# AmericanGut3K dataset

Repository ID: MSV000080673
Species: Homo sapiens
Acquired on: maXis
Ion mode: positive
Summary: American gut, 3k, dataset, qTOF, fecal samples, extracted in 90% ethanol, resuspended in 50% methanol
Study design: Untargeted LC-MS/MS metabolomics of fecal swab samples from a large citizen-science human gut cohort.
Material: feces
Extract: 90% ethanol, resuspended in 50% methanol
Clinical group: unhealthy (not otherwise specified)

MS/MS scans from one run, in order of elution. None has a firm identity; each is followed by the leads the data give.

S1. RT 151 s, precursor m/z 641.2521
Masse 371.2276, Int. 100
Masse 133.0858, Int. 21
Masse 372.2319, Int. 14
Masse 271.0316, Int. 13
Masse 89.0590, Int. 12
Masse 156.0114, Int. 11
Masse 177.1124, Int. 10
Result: Small ions: 133.0858 C6H13O3+, 89.0590 C4H9O2+. Possible markers: 133.0858 (polyethylene glycol unit).

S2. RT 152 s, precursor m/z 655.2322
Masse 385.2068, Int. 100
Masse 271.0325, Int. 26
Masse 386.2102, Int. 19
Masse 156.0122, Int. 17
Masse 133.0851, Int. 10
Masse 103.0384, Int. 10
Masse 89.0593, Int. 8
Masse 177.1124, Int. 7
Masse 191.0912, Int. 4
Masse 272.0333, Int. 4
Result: Small ions: 103.0384 C4H7O3+, 89.0593 C4H9O2+.

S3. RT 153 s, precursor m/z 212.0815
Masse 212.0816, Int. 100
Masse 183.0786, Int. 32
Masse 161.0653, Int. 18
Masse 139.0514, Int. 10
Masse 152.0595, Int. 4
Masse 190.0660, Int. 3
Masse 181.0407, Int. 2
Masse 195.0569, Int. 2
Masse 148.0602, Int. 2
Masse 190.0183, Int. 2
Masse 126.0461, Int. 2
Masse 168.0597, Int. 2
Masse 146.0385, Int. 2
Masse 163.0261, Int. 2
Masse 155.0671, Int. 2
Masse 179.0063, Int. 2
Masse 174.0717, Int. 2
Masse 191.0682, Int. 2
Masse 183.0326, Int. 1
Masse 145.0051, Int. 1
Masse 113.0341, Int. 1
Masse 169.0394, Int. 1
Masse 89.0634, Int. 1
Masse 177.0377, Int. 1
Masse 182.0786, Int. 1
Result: Mass differences fit C2H4O2 to 152.0595.

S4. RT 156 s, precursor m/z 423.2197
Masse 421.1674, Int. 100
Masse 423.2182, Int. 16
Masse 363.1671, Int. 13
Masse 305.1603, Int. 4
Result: Ion formula probably C26H32ClN2O+. A better scan would help confirm this. Much of the strong signal is not assigned to this ion.

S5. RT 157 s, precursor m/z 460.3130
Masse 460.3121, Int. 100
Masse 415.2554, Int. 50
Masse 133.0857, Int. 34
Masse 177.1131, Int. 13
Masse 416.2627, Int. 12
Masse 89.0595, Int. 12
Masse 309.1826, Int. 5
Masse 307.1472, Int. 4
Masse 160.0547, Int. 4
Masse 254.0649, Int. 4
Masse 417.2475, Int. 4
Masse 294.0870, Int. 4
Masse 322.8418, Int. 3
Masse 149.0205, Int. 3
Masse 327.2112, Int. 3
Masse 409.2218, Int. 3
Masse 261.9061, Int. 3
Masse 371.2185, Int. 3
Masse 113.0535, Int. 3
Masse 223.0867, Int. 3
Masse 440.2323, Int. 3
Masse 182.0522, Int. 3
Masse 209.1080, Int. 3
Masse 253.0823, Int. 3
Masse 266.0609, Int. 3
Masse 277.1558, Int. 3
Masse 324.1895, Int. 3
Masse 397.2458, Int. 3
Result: Ion formula probably C20H46NO10+. A better scan would help confirm this.

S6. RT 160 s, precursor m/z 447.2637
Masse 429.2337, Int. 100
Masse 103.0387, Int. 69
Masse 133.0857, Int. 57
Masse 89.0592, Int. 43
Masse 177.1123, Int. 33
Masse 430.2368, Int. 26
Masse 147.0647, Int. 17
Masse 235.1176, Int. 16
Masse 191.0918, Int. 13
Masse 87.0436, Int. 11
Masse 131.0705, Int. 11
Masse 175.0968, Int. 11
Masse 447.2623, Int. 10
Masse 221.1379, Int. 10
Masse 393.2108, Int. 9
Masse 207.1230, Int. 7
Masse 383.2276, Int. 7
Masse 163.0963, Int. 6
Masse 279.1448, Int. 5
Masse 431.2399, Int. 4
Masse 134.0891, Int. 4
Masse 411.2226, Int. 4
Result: Small ions: 163.0963 C7H15O4+, 133.0857 C6H13O3+, 131.0705 C6H11O3+, 103.0387 C4H7O3+, 89.0592 C4H9O2+, 87.0436 C4H7O2+. Possible markers: 133.0857 (polyethylene glycol unit), 89.0592 (polyethylene glycol unit).

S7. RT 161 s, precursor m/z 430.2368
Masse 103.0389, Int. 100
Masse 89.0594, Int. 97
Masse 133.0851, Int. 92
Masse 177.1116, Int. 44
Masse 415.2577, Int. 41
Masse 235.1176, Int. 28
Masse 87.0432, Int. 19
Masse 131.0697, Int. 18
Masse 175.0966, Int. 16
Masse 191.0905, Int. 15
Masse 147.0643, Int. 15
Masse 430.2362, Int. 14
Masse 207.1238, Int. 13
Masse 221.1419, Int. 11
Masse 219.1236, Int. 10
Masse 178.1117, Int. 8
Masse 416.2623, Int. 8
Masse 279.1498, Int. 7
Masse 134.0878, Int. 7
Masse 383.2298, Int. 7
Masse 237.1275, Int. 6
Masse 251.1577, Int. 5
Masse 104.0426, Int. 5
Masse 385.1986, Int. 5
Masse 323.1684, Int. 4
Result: Small ions: 103.0389 C4H7O3+, 89.0594 C4H9O2+. Possible markers: 89.0594 (polyethylene glycol unit).

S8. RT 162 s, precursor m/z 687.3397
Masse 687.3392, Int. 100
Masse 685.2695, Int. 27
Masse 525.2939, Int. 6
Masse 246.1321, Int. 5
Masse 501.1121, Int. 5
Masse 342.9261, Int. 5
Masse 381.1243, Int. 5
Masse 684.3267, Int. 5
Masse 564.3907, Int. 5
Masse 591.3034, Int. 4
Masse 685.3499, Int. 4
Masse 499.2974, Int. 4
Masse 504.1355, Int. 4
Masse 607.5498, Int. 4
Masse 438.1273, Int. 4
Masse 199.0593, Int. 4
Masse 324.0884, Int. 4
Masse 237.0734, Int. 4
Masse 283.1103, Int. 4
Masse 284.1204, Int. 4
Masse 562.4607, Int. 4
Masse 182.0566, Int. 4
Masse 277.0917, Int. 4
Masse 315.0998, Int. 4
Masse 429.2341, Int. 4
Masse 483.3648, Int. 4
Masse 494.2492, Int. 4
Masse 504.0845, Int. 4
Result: Ion formula probably C28H56NaO17+. A better scan would help confirm this.

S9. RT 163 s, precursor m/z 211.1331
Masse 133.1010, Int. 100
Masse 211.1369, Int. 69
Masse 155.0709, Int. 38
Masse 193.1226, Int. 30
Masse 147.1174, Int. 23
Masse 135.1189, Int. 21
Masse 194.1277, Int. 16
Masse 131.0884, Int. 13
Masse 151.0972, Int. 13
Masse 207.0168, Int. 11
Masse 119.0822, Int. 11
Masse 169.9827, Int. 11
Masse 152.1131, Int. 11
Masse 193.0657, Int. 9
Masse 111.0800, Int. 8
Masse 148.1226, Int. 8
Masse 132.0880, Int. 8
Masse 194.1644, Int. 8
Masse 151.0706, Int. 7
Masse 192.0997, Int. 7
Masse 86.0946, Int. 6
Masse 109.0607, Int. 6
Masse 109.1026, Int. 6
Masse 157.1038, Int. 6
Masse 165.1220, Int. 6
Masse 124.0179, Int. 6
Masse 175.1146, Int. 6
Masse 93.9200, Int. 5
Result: Mass differences fit H2O to 193.1226, C4H8 to 155.0709, CH2O2 + H2O to 147.1174. Small ions: 133.1010 C10H13+, 111.0800 C7H11O+.

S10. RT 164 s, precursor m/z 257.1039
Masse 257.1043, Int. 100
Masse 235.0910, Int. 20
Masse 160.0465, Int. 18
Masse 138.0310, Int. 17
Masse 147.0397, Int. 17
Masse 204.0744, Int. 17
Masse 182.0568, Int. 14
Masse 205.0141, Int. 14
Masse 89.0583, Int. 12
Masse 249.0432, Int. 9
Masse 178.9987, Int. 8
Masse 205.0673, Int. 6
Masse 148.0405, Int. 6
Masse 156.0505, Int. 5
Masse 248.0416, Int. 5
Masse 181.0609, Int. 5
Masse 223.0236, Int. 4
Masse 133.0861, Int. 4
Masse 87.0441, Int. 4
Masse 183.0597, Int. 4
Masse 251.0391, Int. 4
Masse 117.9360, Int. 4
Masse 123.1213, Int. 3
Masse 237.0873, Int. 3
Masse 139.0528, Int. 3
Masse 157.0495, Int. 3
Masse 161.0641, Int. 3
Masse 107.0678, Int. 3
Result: Small ions: 157.0495 C7H9O4+, 133.0861 C6H13O3+, 87.0441 C4H7O2+. Possible markers: 133.0861 (polyethylene glycol unit).

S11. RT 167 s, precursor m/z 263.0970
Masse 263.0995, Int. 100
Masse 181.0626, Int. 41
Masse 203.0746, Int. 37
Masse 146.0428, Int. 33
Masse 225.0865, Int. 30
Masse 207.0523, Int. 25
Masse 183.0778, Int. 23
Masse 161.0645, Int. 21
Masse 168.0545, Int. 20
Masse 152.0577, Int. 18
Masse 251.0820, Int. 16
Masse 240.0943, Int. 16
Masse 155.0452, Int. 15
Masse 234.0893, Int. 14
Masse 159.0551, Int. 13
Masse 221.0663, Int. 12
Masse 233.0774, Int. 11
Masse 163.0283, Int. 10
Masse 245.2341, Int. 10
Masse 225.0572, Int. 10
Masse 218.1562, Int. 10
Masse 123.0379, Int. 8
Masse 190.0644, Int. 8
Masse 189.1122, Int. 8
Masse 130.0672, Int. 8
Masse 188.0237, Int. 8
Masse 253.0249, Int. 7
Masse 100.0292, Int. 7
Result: Mass differences fit C2H4O2 to 203.0746. Small ions: 155.0452 C6H7N2O3+.

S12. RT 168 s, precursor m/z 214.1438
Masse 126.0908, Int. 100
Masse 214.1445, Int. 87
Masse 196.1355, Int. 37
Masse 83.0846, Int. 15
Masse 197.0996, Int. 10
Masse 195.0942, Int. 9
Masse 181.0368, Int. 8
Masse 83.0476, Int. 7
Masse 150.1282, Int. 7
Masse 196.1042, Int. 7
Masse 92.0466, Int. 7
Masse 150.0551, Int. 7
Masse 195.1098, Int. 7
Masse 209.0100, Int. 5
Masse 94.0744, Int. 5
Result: Likely formula C11H19NO3 ([M+H]+, ion C11H20NO3+). A better scan would help confirm this.
Peak formulas, by exact mass: 83.0846 = C6H11+ (loss of C5H9NO3); 126.0908 = C7H12NO+ (loss of C4H8O2); 150.1282 = C10H16N+ (loss of CH2O2 + H2O); 214.1445 = precursor

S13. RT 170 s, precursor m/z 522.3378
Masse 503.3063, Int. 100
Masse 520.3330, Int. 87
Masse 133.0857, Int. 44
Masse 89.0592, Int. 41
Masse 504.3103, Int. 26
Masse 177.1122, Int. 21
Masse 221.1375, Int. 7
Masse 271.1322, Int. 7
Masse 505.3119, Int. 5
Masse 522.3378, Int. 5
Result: Small ions: 133.0857 C6H13O3+, 89.0592 C4H9O2+. Possible markers: 133.0857 (polyethylene glycol unit), 89.0592 (polyethylene glycol unit).

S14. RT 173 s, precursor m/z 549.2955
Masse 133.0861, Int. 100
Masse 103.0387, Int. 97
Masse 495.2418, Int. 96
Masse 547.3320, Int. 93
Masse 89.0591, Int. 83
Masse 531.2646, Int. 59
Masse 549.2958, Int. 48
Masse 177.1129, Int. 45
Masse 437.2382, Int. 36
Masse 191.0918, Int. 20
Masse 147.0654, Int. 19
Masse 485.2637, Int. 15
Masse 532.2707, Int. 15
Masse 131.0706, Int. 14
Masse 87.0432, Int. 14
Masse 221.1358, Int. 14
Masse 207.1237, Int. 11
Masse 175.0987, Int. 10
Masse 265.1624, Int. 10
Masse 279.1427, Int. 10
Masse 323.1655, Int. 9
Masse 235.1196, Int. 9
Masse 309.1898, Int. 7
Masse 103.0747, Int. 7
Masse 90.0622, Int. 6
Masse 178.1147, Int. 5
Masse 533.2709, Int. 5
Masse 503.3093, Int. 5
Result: Small ions: 147.0654 C6H11O4+, 133.0861 C6H13O3+, 131.0706 C6H11O3+, 103.0387 C4H7O3+, 89.0591 C4H9O2+. Possible markers: 133.0861 (polyethylene glycol unit), 89.0591 (polyethylene glycol unit).

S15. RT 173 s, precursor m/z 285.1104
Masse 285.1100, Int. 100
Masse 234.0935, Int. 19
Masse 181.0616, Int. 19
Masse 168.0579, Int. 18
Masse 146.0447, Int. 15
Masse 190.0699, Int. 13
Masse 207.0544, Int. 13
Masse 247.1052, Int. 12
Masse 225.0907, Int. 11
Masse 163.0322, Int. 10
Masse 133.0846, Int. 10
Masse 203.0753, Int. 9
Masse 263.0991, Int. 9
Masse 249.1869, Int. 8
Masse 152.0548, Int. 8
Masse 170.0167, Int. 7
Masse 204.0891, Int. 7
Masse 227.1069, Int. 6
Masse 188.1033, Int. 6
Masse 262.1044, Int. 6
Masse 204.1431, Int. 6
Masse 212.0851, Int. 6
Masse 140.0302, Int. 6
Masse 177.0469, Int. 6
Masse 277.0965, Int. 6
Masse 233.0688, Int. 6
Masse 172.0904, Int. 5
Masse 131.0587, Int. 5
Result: Ion formula probably C15H18NaO4+. A better scan would help confirm this.

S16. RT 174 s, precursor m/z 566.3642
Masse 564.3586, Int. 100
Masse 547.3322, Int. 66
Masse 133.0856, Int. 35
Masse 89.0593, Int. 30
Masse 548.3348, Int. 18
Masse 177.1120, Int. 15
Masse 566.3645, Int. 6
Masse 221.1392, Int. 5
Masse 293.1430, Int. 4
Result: Small ions: 133.0856 C6H13O3+, 89.0593 C4H9O2+. Possible markers: 133.0856 (polyethylene glycol unit), 89.0593 (polyethylene glycol unit).

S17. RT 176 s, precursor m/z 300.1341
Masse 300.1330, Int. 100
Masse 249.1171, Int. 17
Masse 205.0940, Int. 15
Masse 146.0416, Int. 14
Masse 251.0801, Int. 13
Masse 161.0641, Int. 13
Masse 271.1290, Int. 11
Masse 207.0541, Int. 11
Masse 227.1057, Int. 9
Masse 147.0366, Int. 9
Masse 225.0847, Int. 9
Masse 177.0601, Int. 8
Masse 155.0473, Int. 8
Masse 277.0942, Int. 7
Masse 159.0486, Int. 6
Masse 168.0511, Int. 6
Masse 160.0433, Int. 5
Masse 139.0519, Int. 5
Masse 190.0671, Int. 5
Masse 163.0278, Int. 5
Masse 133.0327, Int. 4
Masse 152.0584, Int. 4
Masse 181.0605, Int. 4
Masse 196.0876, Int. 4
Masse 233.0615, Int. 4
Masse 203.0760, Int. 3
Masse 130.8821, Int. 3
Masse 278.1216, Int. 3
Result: Ion formula C16H18N3O3+; adduct and structure open. A better scan would help confirm this.

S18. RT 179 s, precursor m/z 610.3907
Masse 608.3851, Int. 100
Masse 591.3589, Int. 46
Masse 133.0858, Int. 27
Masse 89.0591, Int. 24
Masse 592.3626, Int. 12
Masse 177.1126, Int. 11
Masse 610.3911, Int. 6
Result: Small ions: 133.0858 C6H13O3+, 89.0591 C4H9O2+. Possible markers: 133.0858 (polyethylene glycol unit), 89.0591 (polyethylene glycol unit).

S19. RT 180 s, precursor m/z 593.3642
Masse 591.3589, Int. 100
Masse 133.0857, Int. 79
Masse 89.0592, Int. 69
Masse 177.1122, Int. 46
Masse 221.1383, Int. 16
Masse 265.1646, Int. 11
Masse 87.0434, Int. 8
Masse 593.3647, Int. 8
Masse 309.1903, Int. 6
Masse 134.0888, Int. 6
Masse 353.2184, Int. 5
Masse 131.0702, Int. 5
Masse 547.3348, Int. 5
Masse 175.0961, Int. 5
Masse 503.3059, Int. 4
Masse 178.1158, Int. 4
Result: Small ions: 133.0857 C6H13O3+, 131.0702 C6H11O3+, 89.0592 C4H9O2+, 87.0434 C4H7O2+. Possible markers: 133.0857 (polyethylene glycol unit), 89.0592 (polyethylene glycol unit).
